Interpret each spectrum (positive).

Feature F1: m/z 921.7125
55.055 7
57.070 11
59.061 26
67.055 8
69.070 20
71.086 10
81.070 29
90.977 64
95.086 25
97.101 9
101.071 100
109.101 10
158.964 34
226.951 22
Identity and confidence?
Small ions: 109.101 C8H13+, 101.071 C4H9N2O+, 97.101 C7H13+, 95.086 C7H11+, 81.070 C6H9+, 71.086 C5H11+, 69.070 C5H9+, 67.055 C5H7+, 59.061 C2H7N2+, 57.070 C4H9+, 55.055 C4H7+. No formula scored well. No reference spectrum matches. Eluted at 5.3 min.

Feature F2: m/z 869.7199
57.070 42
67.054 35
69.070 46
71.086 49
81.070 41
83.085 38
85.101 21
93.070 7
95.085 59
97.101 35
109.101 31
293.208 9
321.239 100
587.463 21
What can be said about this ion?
Likely formula C53H98O7 ([M+Na]+, ion C53H98NaO7+). Likely class: Glycerolipids. Eluted at 5.3 min.
Assigned peaks: m/z 587.463 C35H64NaO5+; m/z 321.239 C18H34NaO3+; m/z 293.208 C16H30NaO3+; m/z 109.101 C8H13+; m/z 97.101 C7H13+; m/z 95.085 C7H11+; m/z 93.070 C7H9+; m/z 85.101 C6H13+; m/z 83.085 C6H11+; m/z 81.070 C6H9+; m/z 71.086 C5H11+; m/z 69.070 C5H9+; m/z 67.054 C5H7+; m/z 57.070 C4H9+

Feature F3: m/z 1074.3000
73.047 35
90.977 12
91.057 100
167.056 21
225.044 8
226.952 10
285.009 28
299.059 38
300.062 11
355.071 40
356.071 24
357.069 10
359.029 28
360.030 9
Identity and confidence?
Likely siloxane background ion. Eluted at 5.4 min.

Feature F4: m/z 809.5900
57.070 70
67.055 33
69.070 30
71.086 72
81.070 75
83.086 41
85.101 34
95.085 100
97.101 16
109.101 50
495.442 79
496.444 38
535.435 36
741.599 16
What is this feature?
Small ions: 109.101 C8H13+, 97.101 C7H13+, 95.085 C7H11+, 85.101 C6H13+, 83.086 C6H11+, 81.070 C6H9+, 71.086 C5H11+, 69.070 C5H9+, 67.055 C5H7+, 57.070 C4H9+. No formula scored well. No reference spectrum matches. Eluted at 5.6 min.

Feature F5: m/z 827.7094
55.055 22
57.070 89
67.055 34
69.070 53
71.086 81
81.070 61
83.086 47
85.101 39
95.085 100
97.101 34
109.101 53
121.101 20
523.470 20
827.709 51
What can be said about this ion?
Likely formula C51H96O6 ([M+Na]+, ion C51H96NaO6+). Likely class: Glycerolipids. Eluted at 5.7 min.
Assigned peaks: m/z 827.709 C51H96NaO6+ (precursor); m/z 121.101 C9H13+; m/z 109.101 C8H13+; m/z 97.101 C7H13+; m/z 95.085 C7H11+; m/z 85.101 C6H13+; m/z 83.086 C6H11+; m/z 81.070 C6H9+; m/z 71.086 C5H11+; m/z 69.070 C5H9+; m/z 67.055 C5H7+; m/z 57.070 C4H9+; m/z 55.055 C4H7+

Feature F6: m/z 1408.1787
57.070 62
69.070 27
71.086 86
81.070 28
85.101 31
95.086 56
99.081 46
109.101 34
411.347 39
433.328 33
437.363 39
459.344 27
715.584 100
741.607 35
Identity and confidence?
Ion formula C86H160NaO12+; adduct and structure open. Likely class: Glycerolipids. Another ion of the same compound would help confirm this. Eluted at 5.7 min.
Assigned peaks: m/z 411.347 C25H47O4+; m/z 109.101 C8H13+; m/z 99.081 C6H11O+; m/z 95.086 C7H11+; m/z 85.101 C6H13+; m/z 81.070 C6H9+; m/z 71.086 C5H11+; m/z 69.070 C5H9+; m/z 57.070 C4H9+

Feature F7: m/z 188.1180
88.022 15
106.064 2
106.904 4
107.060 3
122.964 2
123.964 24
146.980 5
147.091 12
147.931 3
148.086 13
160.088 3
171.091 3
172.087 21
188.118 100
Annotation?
Best ion formula, uncertain: C11H14N3+. May be an in-source fragment. Eluted at 5.7 min.

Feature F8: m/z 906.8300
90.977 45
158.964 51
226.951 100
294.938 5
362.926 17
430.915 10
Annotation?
Best ion formula, uncertain: C57H110NO6+. The selected precursor is its M+2 isotope peak. Eluted at 5.8 min.

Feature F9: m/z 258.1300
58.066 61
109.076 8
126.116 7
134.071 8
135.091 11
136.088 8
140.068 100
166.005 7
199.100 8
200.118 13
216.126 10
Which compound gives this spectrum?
Small ions: 58.066 C3H8N+. No formula scored well. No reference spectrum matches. Eluted at 5.9 min.

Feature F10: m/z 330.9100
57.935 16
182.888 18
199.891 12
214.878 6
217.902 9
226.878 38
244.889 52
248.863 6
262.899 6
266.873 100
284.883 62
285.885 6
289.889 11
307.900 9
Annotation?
Likely inorganic or metal-containing ion. Eluted at 6.0 min.

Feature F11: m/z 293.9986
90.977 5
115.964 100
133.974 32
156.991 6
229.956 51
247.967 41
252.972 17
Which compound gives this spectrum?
Likely inorganic or metal-containing ion. Eluted at 6.0 min.

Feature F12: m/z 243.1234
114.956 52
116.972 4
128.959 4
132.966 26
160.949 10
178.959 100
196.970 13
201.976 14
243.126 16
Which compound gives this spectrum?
Likely inorganic or metal-containing ion. Eluted at 6.0 min.

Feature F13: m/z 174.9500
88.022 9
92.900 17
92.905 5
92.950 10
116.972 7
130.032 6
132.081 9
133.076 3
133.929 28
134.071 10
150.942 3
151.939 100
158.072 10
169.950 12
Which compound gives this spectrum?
Likely inorganic or metal-containing ion. Eluted at 6.1 min.

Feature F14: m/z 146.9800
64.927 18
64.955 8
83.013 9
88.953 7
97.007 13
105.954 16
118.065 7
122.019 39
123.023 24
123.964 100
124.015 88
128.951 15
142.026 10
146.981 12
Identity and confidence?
No formula scored well. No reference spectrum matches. Eluted at 6.4 min.

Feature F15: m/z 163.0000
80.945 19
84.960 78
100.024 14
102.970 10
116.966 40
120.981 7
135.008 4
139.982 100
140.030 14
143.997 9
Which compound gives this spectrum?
Likely inorganic or metal-containing ion. Eluted at 9.3 min.

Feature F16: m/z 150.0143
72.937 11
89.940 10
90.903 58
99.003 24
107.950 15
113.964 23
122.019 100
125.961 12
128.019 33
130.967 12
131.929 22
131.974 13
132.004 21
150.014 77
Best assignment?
Losses from the precursor: H2O to 132.004, CO to 122.019. No formula scored well. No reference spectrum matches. Eluted at 9.9 min.

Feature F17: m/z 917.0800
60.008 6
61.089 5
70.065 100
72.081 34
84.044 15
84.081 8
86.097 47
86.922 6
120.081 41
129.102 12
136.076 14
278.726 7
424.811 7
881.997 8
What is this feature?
Small ions: 120.081 C8H10N+, 86.097 C5H12N+, 84.081 C5H10N+, 84.044 C4H6NO+, 72.081 C4H10N+, 70.065 C4H8N+. Possible markers: 120.081 (phenylalanine immonium), 86.097 (leucine or isoleucine immonium), 84.044 (glutamate or glutamine fragment). No formula scored well. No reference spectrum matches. Eluted at 10.2 min.

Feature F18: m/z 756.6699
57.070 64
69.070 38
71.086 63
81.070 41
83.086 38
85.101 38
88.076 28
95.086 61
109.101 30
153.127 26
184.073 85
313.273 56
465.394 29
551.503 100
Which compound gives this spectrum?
Small ions: 109.101 C8H13+, 95.086 C7H11+, 88.076 C4H10NO+, 85.101 C6H13+, 83.086 C6H11+, 81.070 C6H9+, 71.086 C5H11+, 69.070 C5H9+, 57.070 C4H9+. No formula scored well. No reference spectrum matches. Eluted at 10.7 min.

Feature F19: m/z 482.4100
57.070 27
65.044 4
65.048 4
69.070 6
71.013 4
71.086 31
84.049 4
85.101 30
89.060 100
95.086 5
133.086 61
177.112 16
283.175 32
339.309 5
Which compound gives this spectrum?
Small ions: 95.086 C7H11+, 89.060 C4H9O2+, 85.101 C6H13+, 71.086 C5H11+, 69.070 C5H9+, 57.070 C4H9+. Possible markers: 89.060 (polyethylene glycol unit). No formula scored well. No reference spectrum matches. Eluted at 10.8 min.

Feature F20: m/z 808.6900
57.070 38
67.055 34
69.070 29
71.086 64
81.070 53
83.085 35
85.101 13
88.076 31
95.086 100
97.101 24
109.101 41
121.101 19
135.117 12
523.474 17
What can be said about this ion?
Small ions: 135.117 C10H15+, 121.101 C9H13+, 109.101 C8H13+, 97.101 C7H13+, 95.086 C7H11+, 88.076 C4H10NO+, 85.101 C6H13+, 83.085 C6H11+, 81.070 C6H9+, 71.086 C5H11+, 69.070 C5H9+, 67.055 C5H7+, 57.070 C4H9+. No formula scored well. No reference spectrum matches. Eluted at 11.0 min.

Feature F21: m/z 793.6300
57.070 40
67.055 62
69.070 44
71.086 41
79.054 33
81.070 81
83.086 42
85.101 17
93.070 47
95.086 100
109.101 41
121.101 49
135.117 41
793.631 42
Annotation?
Likely formula C49H86O6 ([M+Na]+, ion C49H86NaO6+). Eluted at 11.0 min.
Assigned peaks: m/z 793.631 C49H86NaO6+ (precursor); m/z 135.117 C10H15+; m/z 121.101 C9H13+; m/z 109.101 C8H13+; m/z 95.086 C7H11+; m/z 93.070 C7H9+; m/z 85.101 C6H13+; m/z 83.086 C6H11+; m/z 81.070 C6H9+; m/z 79.054 C6H7+; m/z 71.086 C5H11+; m/z 69.070 C5H9+; m/z 67.055 C5H7+; m/z 57.070 C4H9+

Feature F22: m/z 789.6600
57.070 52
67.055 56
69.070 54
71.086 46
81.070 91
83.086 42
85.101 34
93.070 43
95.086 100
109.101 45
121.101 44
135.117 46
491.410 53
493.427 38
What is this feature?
Tentatively CC(C)=CCCC(C)=CCCC(C)=CCCC(C)=CCCC(C)=CCCC(C)=CCCC(C)CCCC(C)CCCC(C)=CCC1=C(C)C(=O)c2ccccc2C1=O or a related isomer (C56H84O2, [M+H]+). Eluted at 11.1 min.
Assigned peaks: m/z 135.117 C10H15+; m/z 121.101 C9H13+; m/z 109.101 C8H13+; m/z 95.086 C7H11+; m/z 93.070 C7H9+; m/z 85.101 C6H13+; m/z 83.086 C6H11+; m/z 81.070 C6H9+; m/z 71.086 C5H11+; m/z 69.070 C5H9+; m/z 67.055 C5H7+; m/z 57.070 C4H9+

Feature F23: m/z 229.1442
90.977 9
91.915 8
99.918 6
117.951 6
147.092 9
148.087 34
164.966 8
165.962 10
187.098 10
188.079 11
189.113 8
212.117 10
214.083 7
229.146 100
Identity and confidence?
Losses from the precursor: C3H6 to 187.098. Small ions: 147.092 C9H11N2+. No formula scored well. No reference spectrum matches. Eluted at 11.1 min.

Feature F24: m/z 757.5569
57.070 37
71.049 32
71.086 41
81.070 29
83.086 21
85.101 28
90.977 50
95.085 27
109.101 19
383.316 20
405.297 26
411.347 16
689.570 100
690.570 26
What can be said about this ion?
Small ions: 109.101 C8H13+, 95.085 C7H11+, 85.101 C6H13+, 83.086 C6H11+, 81.070 C6H9+, 71.086 C5H11+, 57.070 C4H9+. No formula scored well. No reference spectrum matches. Eluted at 11.1 min.

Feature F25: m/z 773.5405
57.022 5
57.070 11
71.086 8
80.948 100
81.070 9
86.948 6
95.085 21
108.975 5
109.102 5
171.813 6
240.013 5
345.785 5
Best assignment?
Small ions: 109.102 C8H13+, 95.085 C7H11+, 81.070 C6H9+, 71.086 C5H11+, 57.070 C4H9+. No formula scored well. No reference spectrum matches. Eluted at 11.2 min.

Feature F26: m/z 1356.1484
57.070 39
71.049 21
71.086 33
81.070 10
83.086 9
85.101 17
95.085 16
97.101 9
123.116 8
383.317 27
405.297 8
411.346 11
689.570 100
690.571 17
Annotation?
Best ion formula, uncertain: C82H156NaO12+. Likely class: Glycerolipids. Another ion of the same compound would help confirm this. Eluted at 11.4 min.
Assigned peaks: m/z 405.297 C23H42NaO4+; m/z 383.317 C23H43O4+; m/z 123.116 C9H15+; m/z 97.101 C7H13+; m/z 95.085 C7H11+; m/z 85.101 C6H13+; m/z 83.086 C6H11+; m/z 81.070 C6H9+; m/z 71.086 C5H11+; m/z 71.049 C4H7O+; m/z 57.070 C4H9+

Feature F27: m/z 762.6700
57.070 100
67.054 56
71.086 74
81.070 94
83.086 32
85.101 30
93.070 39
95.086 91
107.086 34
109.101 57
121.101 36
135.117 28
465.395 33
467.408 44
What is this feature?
Small ions: 135.117 C10H15+, 121.101 C9H13+, 109.101 C8H13+, 107.086 C8H11+, 95.086 C7H11+, 93.070 C7H9+, 85.101 C6H13+, 83.086 C6H11+, 81.070 C6H9+, 71.086 C5H11+, 67.054 C5H7+, 57.070 C4H9+. No formula scored well. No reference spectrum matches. Eluted at 11.5 min.

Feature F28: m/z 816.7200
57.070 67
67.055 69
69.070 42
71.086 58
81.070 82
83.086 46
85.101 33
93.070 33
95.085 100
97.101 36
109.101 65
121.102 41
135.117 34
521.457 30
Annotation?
Small ions: 135.117 C10H15+, 121.102 C9H13+, 109.101 C8H13+, 97.101 C7H13+, 95.085 C7H11+, 93.070 C7H9+, 85.101 C6H13+, 83.086 C6H11+, 81.070 C6H9+, 71.086 C5H11+, 69.070 C5H9+, 67.055 C5H7+, 57.070 C4H9+. No formula scored well. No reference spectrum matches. Eluted at 11.5 min.

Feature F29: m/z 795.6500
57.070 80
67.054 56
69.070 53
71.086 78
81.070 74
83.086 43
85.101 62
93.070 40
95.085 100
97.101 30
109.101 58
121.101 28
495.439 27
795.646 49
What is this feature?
Small ions: 121.101 C9H13+, 109.101 C8H13+, 97.101 C7H13+, 95.085 C7H11+, 93.070 C7H9+, 85.101 C6H13+, 83.086 C6H11+, 81.070 C6H9+, 71.086 C5H11+, 69.070 C5H9+, 67.054 C5H7+, 57.070 C4H9+. No formula scored well. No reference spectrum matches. Eluted at 11.6 min.

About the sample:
Instrument: Q Exactive
Method: C18 RP-UHPLC positive, Q Exactive
Run type: blank
Study: cheese cultures - Jan 2018
